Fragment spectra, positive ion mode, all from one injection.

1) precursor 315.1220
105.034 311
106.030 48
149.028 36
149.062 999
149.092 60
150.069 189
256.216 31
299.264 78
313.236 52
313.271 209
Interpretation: [M+H]+ of C18H18O5, probably Diethylene glycol dibenzoate, O=C(OCCOCCOC(=O)c1ccccc1)c1ccccc1. Much of the strong signal is not assigned to this ion. It comes off at 433 s.

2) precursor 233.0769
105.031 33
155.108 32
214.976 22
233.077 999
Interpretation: Tentative composition C11H14NaO4+. This scan alone may not settle the call. It comes off at 424 s.

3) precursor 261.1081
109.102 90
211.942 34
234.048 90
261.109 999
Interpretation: Composition C13H18NaO4+; not identified further. This ion alone may not settle the call. It comes off at 432 s.

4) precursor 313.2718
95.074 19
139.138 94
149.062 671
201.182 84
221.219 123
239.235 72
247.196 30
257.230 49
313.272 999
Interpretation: Composition C19H37O3+; not identified further. This scan alone may not settle the call. It comes off at 432 s.

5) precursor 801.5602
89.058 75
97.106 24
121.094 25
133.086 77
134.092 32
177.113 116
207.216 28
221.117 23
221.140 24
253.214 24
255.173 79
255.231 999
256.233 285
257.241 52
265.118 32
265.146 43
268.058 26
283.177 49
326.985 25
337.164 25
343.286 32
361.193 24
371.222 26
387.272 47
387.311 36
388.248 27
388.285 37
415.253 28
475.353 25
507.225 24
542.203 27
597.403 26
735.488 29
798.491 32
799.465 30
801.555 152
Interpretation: Tentatively CCCCCCCCCCCCCC(=O)OCCOCCOCCOCCOCCOCCOCCOCCOCCOCCOCCOCCOCCO or a related isomer (C40H80O15, [M+H]+). This scan alone may not settle the call. Estimated probability 0.52. It comes off at 412 s.
Peak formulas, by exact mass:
  89.058 = C4H9O2+
  133.086 = C6H13O3+
  177.113 = C8H17O4+
  255.173 = C18H23O+
  255.231 = C16H31O2+
  265.146 = C15H21O4+
  283.177 = C12H27O7+
  801.555 = C40H81O15+ precursor
Possible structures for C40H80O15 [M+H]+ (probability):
  CCCCCCCCCCCCCC(=O)OCCOCCOCCOCCOCCOCCOCCOCCOCCOCCOCCOCCOCCO (0.52)
  not listed (0.48)

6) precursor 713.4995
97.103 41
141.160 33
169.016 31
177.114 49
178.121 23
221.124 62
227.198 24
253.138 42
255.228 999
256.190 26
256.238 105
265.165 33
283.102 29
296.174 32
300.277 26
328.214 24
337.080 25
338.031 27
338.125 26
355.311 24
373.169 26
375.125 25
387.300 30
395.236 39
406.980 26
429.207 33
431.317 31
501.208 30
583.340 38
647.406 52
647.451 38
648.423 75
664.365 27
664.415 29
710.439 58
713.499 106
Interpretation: Composition C36H73O13+; not identified further. This scan alone may not settle the call. Much of the strong signal is not assigned to this ion. It comes off at 415 s.

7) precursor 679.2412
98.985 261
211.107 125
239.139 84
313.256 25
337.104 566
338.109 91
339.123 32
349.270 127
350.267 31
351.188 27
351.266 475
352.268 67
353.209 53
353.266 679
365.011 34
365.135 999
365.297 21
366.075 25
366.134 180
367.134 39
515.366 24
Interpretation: Tentative composition C35H35N8O5S+. Estimated probability 0.58. It comes off at 432 s.
Possible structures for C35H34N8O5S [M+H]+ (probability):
  [C-]#[N+]C(=Cc1cc2c(s1)-c1ccc(N(C)CCOC(=O)NCc3ccc(COc4nc(N)nc5nc[nH]c45)cc3)cc1C2(C)C)C(=O)OC (0.31)
  COC(=O)C(C#N)=Cc1cc2c(s1)-c1ccc(N(C)CCOC(=O)NCc3ccc(COc4nc(N)nc5nc[nH]c45)cc3)cc1C2(C)C (0.09)
  not listed (0.60)

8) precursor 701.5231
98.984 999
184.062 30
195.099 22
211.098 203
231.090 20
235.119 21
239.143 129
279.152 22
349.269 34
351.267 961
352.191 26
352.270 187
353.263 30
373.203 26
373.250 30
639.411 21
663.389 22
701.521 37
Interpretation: Tentative composition C36H79O8P2+. Likely class: Organic phosphoric acids and derivatives. Estimated probability 0.85. It comes off at 429 s.
Peak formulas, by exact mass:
  98.984 = H4O4P+
  211.098 = C11H15O4+
  701.521 = C36H79O8P2+ precursor

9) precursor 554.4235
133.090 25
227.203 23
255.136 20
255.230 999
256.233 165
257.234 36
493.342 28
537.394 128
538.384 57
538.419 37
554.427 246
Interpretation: Likely CCCCCCCCCCCCCC(=O)OCCOCCOCCOCCOCCOCCOCCO or a close isomer (C28H56O9, [M+NH4]+). Likely class: Fatty Acyls. Estimated probability 0.72. It comes off at 419 s.
Peak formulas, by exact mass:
  255.230 = C16H31O2+
  537.394 = C28H57O9+ (NH3 lost)
  554.427 = C28H60NO9+ precursor
Possible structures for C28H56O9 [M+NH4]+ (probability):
  CCCCCCCCCCCCCC(=O)OCCOCCOCCOCCOCCOCCOCCO (0.72)
  not listed (0.28)

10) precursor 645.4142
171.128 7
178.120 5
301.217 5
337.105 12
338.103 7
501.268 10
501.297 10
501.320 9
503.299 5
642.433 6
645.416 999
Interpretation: Tentative composition C32H62NaO11+. This ion alone may not settle the call. It comes off at 434 s.

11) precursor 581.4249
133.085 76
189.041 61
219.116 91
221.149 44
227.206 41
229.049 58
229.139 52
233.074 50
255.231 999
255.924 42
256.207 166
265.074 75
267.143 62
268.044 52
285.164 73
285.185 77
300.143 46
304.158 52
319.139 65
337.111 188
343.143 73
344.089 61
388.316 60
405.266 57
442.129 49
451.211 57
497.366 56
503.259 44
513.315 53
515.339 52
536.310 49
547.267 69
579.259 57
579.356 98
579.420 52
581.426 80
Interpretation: Tentatively CCCCCCCCCCCCCC(=O)OCCOCCOCCOCCOCCOCCOCCOCCO or a related isomer (C30H60O10, [M+H]+). This scan alone may not settle the call. Estimated probability 0.59. It comes off at 419 s.
Peak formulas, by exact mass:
  133.085 = C6H13O3+
  189.041 = C7H9O6+
  219.116 = C17H15+
  255.231 = C16H31O2+
  267.143 = C11H23O7+
  285.185 = C19H25O2+
  319.139 = C14H23O8+
  497.366 = C25H53O9+ (C5H8O lost)
  581.426 = C30H61O10+ precursor
Possible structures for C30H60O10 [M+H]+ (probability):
  CCCCCCCCCCCCCC(=O)OCCOCCOCCOCCOCCOCCOCCOCCO (0.59)
  not listed (0.41)

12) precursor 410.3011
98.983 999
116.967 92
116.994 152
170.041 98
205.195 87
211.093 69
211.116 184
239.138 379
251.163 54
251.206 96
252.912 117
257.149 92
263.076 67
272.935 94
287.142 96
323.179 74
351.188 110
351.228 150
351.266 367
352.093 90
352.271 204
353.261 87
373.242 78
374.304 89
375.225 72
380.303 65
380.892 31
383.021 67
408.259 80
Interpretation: Ion C20H45NO5P+, likely [M+NH4]+ of C20H41O5P; structure open. This scan alone may not settle the call. Estimated probability 0.72. It comes off at 429 s.
Peak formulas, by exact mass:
  98.983 = H4O4P+
  205.195 = C15H25+
  239.138 = C10H24O4P+
  257.149 = C10H26O5P+
  351.228 = C17H36O5P+ (C3H9N lost)
  351.266 = C18H40O4P+ (C2H5NO lost)
Possible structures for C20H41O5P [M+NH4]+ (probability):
  CCCCCCCCCCOP(=O)(OCCCCCCCC)OC(C)=O (in silico) (0.10)
  not listed (0.90)

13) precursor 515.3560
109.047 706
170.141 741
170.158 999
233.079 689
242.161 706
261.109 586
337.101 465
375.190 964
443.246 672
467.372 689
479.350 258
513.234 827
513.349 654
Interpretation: Tentative composition C26H52NaO8+. This ion alone may not settle the call. It comes off at 425 s.

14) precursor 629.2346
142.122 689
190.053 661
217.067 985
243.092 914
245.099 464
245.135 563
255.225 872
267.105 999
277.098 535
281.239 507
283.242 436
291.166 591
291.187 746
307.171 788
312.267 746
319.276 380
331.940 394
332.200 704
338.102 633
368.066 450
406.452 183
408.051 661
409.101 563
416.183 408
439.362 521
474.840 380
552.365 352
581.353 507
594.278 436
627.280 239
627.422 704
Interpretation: Tentative composition C36H37O10+. This ion alone may not settle the call. It comes off at 425 s.

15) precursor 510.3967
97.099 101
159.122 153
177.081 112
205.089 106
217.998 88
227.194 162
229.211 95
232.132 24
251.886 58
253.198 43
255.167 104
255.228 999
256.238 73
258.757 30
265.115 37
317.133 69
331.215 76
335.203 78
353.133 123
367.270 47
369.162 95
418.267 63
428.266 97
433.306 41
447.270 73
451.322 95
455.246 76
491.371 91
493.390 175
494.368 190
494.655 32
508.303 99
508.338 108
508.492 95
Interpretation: Composition C26H56NO8+; not identified further. This scan alone may not settle the call. Much of the strong signal is not assigned to this ion. It comes off at 421 s.

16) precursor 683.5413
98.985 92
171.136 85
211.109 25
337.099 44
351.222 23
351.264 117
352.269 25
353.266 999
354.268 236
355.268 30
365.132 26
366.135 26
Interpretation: Ion C38H76NaO8+, likely [2M+Na]+ of C19H38O4; structure open. This ion alone may not settle the call. Estimated probability 0.74. It comes off at 432 s.

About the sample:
Organism or sample type: Homo sapiens
Acquired on: maXis
Treatment: decomposition of donor body outdoors
Material: skin swab
Extract: 80% methanol
Method: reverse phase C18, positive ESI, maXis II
Clinical group: deceased
Data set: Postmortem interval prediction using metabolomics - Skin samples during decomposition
